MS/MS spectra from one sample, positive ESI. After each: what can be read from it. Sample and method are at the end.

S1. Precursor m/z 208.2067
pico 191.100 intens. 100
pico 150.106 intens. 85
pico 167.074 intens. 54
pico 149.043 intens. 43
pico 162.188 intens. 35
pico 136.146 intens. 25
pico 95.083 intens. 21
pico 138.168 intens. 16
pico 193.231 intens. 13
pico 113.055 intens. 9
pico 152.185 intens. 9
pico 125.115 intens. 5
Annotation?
Ion formula probably C14H26N+. This scan alone may not settle the call. Some main peaks are unassigned, so the spectrum may be mixed. RT 9.5 min.

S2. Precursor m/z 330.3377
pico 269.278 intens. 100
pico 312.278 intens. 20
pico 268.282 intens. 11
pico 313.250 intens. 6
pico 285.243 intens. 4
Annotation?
Ion formula probably C20H44NO2+. Some main peaks are unassigned, so the spectrum may be mixed. RT 9.4 min.

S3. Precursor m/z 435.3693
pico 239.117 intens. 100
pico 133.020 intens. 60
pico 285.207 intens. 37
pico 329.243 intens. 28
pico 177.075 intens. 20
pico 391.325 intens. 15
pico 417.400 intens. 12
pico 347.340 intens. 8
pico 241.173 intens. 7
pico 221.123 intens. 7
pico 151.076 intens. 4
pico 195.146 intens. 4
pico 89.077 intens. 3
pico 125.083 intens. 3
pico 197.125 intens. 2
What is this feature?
Ion formula C24H51O6+; adduct and structure open. This scan alone may not settle the call. Some main peaks are unassigned, so the spectrum may be mixed. RT 9.3 min.

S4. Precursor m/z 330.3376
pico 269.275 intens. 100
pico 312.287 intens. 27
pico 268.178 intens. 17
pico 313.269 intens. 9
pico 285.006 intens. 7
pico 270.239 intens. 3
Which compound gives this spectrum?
Ion formula probably C20H44NO2+. Some main peaks are unassigned, so the spectrum may be mixed. RT 9.5 min.

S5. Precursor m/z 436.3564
pico 436.357 intens. 100 [C23H51NO4P+ precursor]
pico 125.000 intens. 11 [C2H6O4P+]
pico 184.074 intens. 11 [C5H15NO4P+]
Best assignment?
Likely formula C23H50NO4P ([M+H]+, ion C23H51NO4P+). Estimated probability 0.82. RT 9.4 min.
Candidates, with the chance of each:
  0.48 2-[hydroxy(octadecoxy)phosphoryl]oxyethyl-trimethylazanium, CCCCCCCCCCCCCCCCCCOP(=O)([O-])OCC[N+](C)(C)C as [M+H]+
  0.05 CCCCCCCCCCCCCCCCC(C)OP(=O)(O)OCC[N+](C)(C)C as [M+H]+
  0.47 not listed

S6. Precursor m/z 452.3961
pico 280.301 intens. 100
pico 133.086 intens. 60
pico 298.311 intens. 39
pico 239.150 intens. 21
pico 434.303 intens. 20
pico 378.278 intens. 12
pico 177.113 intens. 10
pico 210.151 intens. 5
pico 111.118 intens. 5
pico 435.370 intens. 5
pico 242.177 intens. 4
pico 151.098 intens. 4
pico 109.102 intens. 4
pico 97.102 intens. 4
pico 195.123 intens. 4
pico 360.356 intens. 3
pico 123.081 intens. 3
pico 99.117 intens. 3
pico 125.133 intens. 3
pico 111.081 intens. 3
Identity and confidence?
Ion formula probably C24H54NO6+. Some main peaks are unassigned, so the spectrum may be mixed. RT 9.4 min.

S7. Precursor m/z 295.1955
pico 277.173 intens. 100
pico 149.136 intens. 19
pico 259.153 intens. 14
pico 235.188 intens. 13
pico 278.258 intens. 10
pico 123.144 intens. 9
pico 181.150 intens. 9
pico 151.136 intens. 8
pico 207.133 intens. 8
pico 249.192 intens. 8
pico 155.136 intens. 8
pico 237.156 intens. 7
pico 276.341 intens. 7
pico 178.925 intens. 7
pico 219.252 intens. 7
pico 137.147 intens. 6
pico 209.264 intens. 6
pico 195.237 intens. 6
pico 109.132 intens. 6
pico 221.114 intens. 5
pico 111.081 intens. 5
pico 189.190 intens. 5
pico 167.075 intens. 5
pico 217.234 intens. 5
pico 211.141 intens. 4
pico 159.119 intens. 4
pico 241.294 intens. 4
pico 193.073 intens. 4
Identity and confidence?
Neutral losses: C6H10O4 to 149.136. RT 9.4 min.

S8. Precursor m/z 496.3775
pico 104.108 intens. 100 [C5H14NO+]
pico 496.379 intens. 51 [C25H55NO6P+ precursor]
pico 184.074 intens. 18 [C5H15NO4P+]
pico 125.000 intens. 3
Identity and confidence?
Likely the lipid LPC O-17:0 (C25H54NO6P, [M+H]+). Estimated probability 0.80. RT 9.4 min.

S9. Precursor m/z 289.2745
pico 107.071 intens. 100 [C4H11O3+]
pico 149.133 intens. 9 [C11H17+]
pico 109.102 intens. 8 [C8H13+]
pico 121.101 intens. 7 [C9H13+]
pico 123.081 intens. 7
pico 271.171 intens. 7
pico 123.117 intens. 7 [C9H15+]
pico 190.122 intens. 6
pico 177.164 intens. 6
pico 137.095 intens. 5
pico 258.132 intens. 4
pico 95.086 intens. 4
pico 147.117 intens. 4
pico 271.277 intens. 4
pico 145.102 intens. 4
pico 187.941 intens. 3
pico 191.180 intens. 3
pico 239.800 intens. 3
pico 170.797 intens. 3
pico 135.118 intens. 3
pico 97.101 intens. 3
Identity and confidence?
Likely formula C17H36O3 ([M+H]+, ion C17H37O3+). Estimated probability 0.81. RT 9.1 min.

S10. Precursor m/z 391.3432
pico 133.086 intens. 100
pico 90.063 intens. 39
pico 195.124 intens. 39 [C8H19O5+]
pico 134.090 intens. 35
pico 196.127 intens. 20
pico 151.097 intens. 15 [C6H15O4+]
pico 107.071 intens. 14 [C4H11O3+]
pico 177.113 intens. 14
pico 178.116 intens. 8
pico 97.102 intens. 6 [C7H13+]
pico 374.271 intens. 5
pico 152.101 intens. 4
pico 374.307 intens. 4
pico 111.118 intens. 4
pico 374.347 intens. 3
pico 198.231 intens. 2
pico 290.688 intens. 2
pico 98.104 intens. 2
pico 387.768 intens. 2
pico 193.172 intens. 2
pico 108.074 intens. 2
Identity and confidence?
Tentatively 2-[2-[2-(2-tetradecoxyethoxy)ethoxy]ethoxy]ethanol, CCCCCCCCCCCCCCOCCOCCOCCOCCO or a related isomer (C22H46O5, [M+H]+). Class: Organooxygen compounds. Estimated probability 0.53. RT 9.5 min.
Candidates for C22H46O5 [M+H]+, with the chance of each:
  0.53 2-[2-[2-(2-tetradecoxyethoxy)ethoxy]ethoxy]ethanol, CCCCCCCCCCCCCCOCCOCCOCCOCCO
  0.47 not listed

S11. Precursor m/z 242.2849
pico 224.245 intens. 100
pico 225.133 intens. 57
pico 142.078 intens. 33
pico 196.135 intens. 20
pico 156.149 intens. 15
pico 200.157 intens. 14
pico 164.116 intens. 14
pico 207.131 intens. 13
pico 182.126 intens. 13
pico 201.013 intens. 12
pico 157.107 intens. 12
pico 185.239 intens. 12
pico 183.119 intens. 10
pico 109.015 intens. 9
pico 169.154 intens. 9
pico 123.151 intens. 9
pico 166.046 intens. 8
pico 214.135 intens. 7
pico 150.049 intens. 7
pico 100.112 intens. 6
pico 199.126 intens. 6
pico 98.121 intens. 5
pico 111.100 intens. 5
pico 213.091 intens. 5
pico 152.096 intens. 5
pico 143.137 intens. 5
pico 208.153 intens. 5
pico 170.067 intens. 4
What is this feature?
Ion formula probably C16H36N+. Some main peaks are unassigned, so the spectrum may be mixed. RT 9.0 min.

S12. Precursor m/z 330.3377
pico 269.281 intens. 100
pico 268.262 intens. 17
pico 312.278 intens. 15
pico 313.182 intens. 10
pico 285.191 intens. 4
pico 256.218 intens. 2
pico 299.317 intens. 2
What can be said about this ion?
Ion formula probably C20H44NO2+. Some main peaks are unassigned, so the spectrum may be mixed. RT 9.1 min.

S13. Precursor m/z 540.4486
pico 159.081 intens. 100 [C11H11O+]
pico 133.086 intens. 70
pico 160.084 intens. 61
pico 107.050 intens. 52 [C7H7O+]
pico 175.016 intens. 25
pico 177.113 intens. 20
pico 108.053 intens. 19
pico 231.079 intens. 15
pico 131.086 intens. 10 [C10H11+]
pico 327.202 intens. 9 [C14H31O8+]
pico 232.081 intens. 7
pico 176.019 intens. 6
pico 540.447 intens. 6 [C28H62NO8+ precursor]
pico 254.125 intens. 5 [C9H20NO7+]
pico 97.102 intens. 5 [C7H13+]
pico 111.117 intens. 5 [C8H15+]
pico 131.050 intens. 5 [C9H7O+]
pico 117.091 intens. 5 [C6H13O2+]
pico 145.065 intens. 4 [C10H9O+]
pico 147.081 intens. 4
pico 484.199 intens. 4
pico 97.065 intens. 4
pico 283.176 intens. 3
pico 132.089 intens. 3
pico 123.080 intens. 3
pico 221.138 intens. 3
pico 179.106 intens. 3
pico 133.065 intens. 3
Annotation?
Tentatively CCCCCCCCCCCCCCOCCOCCOCCOCCOCCOCCOCCO or a related isomer (C28H58O8, [M+NH4]+). Estimated probability 0.51. RT 9.0 min.
Candidates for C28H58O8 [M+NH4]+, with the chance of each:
  0.28 CCCCCCCCCCCCCCOCCOCCOCCOCCOCCOCCOCCO
  0.72 not listed

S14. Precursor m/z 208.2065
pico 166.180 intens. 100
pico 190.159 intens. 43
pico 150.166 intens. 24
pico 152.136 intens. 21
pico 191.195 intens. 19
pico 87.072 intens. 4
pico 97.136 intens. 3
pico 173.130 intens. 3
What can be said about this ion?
Ion formula probably C14H26N+. Some main peaks are unassigned, so the spectrum may be mixed. RT 9.4 min.

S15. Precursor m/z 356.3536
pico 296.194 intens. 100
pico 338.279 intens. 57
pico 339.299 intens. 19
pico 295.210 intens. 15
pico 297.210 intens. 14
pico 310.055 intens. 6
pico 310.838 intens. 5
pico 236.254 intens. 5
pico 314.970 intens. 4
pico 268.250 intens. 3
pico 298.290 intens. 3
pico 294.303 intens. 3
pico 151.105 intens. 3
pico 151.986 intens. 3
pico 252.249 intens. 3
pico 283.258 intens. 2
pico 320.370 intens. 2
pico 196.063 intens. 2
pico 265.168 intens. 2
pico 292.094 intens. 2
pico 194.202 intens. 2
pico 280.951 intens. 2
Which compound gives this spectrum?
Ion formula probably C22H46NO2+. Some main peaks are unassigned, so the spectrum may be mixed. RT 9.3 min.

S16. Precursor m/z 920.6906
pico 133.087 intens. 100 [C6H13O3+]
pico 177.113 intens. 24 [C8H17O4+]
pico 117.091 intens. 18 [C6H13O2+]
pico 97.101 intens. 10 [C7H13+]
pico 131.071 intens. 9 [C6H11O3+]
pico 111.118 intens. 5 [C8H15+]
pico 920.679 intens. 3
pico 175.098 intens. 3
pico 161.119 intens. 2
pico 113.133 intens. 2
Identity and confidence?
Likely formula C46H94O16 ([M+NH4]+, ion C46H98NO16+). Estimated probability 0.80. RT 9.5 min.
Candidates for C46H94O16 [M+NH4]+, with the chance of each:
  0.45 CCCCCCCCCCCCCCCCOCCOCCOCCOCCOCCOCCOCCOCCOCCOCCOCCOCCOCCOCCOCCO
  0.55 not listed

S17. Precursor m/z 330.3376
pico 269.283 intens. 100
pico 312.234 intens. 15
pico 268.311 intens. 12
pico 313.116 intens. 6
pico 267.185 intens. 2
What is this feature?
Ion formula probably C20H44NO2+. RT 9.3 min.

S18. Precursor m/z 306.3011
pico 236.238 intens. 100 [C16H30N+ (CH10O3 lost)]
pico 288.159 intens. 15
pico 288.233 intens. 8
pico 288.198 intens. 8
pico 234.221 intens. 8
pico 185.080 intens. 7
pico 288.270 intens. 7
pico 138.092 intens. 6
pico 206.254 intens. 5
pico 270.190 intens. 5
pico 117.986 intens. 5
pico 264.198 intens. 5
pico 246.185 intens. 5
pico 235.239 intens. 4
pico 92.014 intens. 4
pico 168.075 intens. 4
pico 246.216 intens. 4
pico 152.072 intens. 4
pico 101.060 intens. 4
pico 204.836 intens. 4
What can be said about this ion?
Ion formula probably C17H40NO3+. Another ion of the same compound would help confirm this. Estimated probability 0.87. RT 9.1 min.

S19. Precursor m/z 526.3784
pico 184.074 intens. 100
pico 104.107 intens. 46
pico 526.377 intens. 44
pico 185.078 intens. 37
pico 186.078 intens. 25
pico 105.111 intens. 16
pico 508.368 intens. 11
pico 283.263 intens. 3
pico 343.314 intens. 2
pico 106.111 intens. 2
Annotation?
Ion formula probably C26H55NO7P+. What was isolated is the M+2 isotope of that ion. Estimated probability 0.78. RT 9.3 min.

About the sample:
Organism or sample type: Homo sapiens
Mass spectrometer: LTQ Orbitrap Velos
Run details: strain: HEK293T-ACE2; treatment: mock infection; time: 24 h; material: cells
Dataset: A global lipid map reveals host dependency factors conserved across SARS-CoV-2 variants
